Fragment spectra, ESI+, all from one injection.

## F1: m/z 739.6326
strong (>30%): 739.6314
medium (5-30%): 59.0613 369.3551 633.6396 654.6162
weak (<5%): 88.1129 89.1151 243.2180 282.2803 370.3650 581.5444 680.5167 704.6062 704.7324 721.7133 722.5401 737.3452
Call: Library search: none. Formula: undetermined. Fragments with one fitting formula: 88.1129 C5H14N+, 59.0613 C2H7N2+. Eluted at 8.5 min.

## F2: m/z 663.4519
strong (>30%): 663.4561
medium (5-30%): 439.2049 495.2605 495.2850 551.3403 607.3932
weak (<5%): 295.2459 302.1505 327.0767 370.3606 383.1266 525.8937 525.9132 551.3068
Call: Tentative composition C42H64O4P+. Eluted at 11.2 min.

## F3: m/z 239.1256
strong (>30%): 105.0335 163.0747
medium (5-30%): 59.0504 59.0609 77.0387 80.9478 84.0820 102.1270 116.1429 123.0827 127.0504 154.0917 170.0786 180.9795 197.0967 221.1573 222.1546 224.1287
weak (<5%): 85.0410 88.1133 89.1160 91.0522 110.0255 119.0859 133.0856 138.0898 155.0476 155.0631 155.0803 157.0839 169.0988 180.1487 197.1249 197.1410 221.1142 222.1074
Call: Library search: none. Formula candidates: C9H15N6O2+ (43% of fragment height). Fragments with one fitting formula: 102.1270 C6H16N+, 59.0609 C2H7N2+. Eluted at 12.4 min.

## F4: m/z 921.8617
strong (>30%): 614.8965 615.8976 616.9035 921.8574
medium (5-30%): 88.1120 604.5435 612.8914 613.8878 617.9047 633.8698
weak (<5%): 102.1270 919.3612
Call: Tentative composition C57H113N2O6+. Another ion of the same compound would help confirm this. Eluted at 10.4 min.

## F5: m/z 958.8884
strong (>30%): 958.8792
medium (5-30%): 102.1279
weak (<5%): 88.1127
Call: Tentative composition C61H116NO6+. Eluted at 10.4 min.

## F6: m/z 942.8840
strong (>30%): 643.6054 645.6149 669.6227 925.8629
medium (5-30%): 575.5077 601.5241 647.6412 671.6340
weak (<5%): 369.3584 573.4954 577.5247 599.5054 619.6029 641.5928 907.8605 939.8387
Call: Tentative composition C61H116NO5+. Eluted at 11.2 min.
Peaks: 643.6054: C43H79O3+ | 645.6149: C43H81O3+ | 671.6340: C45H83O3+ | 925.8629: C61H113O5+ (loss of NH3)

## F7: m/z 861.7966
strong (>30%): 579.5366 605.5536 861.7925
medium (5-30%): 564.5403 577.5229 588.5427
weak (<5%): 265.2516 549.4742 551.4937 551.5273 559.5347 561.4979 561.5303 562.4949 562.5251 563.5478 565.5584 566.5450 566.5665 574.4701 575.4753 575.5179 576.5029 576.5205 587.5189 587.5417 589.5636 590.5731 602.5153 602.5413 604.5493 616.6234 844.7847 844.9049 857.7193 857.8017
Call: Composition C55H105O6+; not identified further. A better scan would help confirm this. Eluted at 10.8 min.

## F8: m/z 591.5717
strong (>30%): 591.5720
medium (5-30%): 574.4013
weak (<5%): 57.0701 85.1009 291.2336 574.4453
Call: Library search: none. Formula: undetermined. Fragments with one fitting formula: 85.1009 C6H13+, 57.0701 C4H9+. Eluted at 11.2 min.

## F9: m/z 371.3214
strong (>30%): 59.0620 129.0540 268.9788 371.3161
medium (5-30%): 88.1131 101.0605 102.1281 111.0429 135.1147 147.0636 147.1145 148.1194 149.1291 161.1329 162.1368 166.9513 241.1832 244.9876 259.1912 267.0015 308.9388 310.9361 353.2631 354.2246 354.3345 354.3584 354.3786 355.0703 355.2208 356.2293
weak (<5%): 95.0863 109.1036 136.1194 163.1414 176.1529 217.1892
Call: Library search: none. Formula: undetermined. Fragments with one fitting formula: 161.1329 C12H17+, 102.1281 C6H16N+, 101.0605 C5H9O2+, 95.0863 C7H11+. Eluted at 11.8 min.

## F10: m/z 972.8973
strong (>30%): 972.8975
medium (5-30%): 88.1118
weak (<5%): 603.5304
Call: Tentative composition C62H118NO6+. A better scan would help confirm this. Eluted at 10.7 min.
Peaks: 603.5304: C39H71O4+ | 972.8975: precursor

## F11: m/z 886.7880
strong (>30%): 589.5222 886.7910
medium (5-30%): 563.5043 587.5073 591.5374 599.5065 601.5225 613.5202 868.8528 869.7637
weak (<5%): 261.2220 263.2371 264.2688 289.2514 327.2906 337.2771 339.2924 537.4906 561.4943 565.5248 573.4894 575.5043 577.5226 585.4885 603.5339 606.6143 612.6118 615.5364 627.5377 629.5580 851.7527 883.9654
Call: Composition C56H104NO6+; not identified further. Eluted at 10.3 min.

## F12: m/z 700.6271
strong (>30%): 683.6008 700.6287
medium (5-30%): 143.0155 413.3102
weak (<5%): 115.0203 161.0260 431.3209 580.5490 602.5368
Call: Tentatively octadecyl 3-(3-octadecoxy-3-oxopropyl)sulfanylpropanoate, CCCCCCCCCCCCCCCCCCOC(=O)CCSCCC(=O)OCCCCCCCCCCCCCCCCCC or a related isomer (C42H82O4S, [M+NH4]+). Eluted at 10.0 min.
Peaks: 143.0155: C6H7O2S+ | 683.6008: C42H83O4S+ (loss of NH3) | 700.6287: precursor
Chance of each structure for C42H82O4S [M+NH4]+: octadecyl 3-(3-octadecoxy-3-oxopropyl)sulfanylpropanoate, CCCCCCCCCCCCCCCCCCOC(=O)CCSCCC(=O)OCCCCCCCCCCCCCCCCCC (0.52) | CC(C)CCCCCCCCCCCCCCCOC(=O)CCSCCC(=O)OCCCCCCCCCCCCCCCC(C)C (0.11) | none of these (0.37)

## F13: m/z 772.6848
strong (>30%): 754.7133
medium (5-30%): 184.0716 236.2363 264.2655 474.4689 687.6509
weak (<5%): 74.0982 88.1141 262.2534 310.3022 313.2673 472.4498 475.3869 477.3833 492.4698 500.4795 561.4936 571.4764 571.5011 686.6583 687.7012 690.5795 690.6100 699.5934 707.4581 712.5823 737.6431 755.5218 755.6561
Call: Tentative composition C49H90NO5+. Eluted at 9.0 min.

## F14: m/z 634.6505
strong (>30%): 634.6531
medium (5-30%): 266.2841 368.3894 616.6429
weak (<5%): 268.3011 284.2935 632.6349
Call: Composition C42H84NO2+; not identified further. Eluted at 9.0 min.
Peaks: 266.2841: C18H36N+ | 284.2935: C18H38NO+ | 368.3894: C24H50NO+ | 634.6531: precursor

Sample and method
Organism or sample type: Homo sapiens
Neuropathy: Neuropathy
Clinical group: Pre-diabetic
Method: reversed-phase LC-MS QTOF positive mode
Material: plasma
Dataset: Metabolomics Workbench ST000744 - GNPS - Metabolomics of intensive weight management clinic (IWMC) weight loss
